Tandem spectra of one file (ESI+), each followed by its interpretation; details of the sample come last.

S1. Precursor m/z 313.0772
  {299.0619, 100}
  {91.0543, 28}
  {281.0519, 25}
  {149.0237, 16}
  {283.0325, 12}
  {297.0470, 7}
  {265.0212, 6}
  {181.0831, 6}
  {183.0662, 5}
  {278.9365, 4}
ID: By mass alone: 91.0543 C7H7+. The spectrum may be mixed. It comes off at 534 s. Collision energy 32.

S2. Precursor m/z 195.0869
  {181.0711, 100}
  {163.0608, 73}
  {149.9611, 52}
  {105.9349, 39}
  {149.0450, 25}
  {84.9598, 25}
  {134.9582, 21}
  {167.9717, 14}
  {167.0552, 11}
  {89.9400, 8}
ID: Mass differences fit CH4O to 163.0608. By mass alone: 149.0450 C5H9O5+. The spectrum may be mixed. It comes off at 534 s. Collision energy 32.

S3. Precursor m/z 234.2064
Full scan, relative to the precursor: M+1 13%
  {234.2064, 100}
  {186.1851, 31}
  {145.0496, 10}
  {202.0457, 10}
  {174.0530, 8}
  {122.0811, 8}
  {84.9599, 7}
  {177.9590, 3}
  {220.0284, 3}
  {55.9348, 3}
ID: By mass alone: 122.0811 C4H12NO3+. It comes off at 534 s. Collision energy 32.

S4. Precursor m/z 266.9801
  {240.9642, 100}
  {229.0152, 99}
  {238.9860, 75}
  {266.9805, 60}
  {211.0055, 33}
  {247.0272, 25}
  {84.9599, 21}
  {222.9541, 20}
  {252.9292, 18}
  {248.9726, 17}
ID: Likely inorganic or metal-containing ion. The spectrum may be mixed. It comes off at 533 s. Collision energy 32.

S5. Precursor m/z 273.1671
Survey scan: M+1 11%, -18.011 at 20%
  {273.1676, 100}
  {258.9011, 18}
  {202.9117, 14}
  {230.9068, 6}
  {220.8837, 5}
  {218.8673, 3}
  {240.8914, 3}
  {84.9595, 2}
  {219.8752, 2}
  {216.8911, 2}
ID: Likely inorganic or metal-containing ion. It comes off at 532 s. Collision energy 32.

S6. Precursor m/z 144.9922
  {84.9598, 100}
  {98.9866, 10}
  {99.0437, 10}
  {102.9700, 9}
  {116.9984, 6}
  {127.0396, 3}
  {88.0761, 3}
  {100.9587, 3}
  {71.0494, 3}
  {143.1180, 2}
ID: Likely inorganic or metal-containing ion. A better scan would help confirm this. The spectrum may be mixed. It comes off at 531 s. Collision energy 32.

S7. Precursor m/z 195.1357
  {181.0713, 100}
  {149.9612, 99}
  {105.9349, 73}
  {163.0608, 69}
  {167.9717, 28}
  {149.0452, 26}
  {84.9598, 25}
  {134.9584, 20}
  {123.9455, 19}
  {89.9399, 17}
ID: Likely inorganic or metal-containing ion. The spectrum may be mixed. It comes off at 534 s. Collision energy 32.

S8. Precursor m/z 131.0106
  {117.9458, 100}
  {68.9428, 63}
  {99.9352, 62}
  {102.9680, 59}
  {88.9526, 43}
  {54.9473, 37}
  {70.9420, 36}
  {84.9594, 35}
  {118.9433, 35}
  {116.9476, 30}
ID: Likely inorganic or metal-containing ion. The spectrum may be mixed. It comes off at 535 s. Collision energy 32.

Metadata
Source: Homo sapiens
Instrument: Thermo Q Exactive HF-X Orbitrap
Material: NIST SRM 1950 blood plasma
Run type: standard
This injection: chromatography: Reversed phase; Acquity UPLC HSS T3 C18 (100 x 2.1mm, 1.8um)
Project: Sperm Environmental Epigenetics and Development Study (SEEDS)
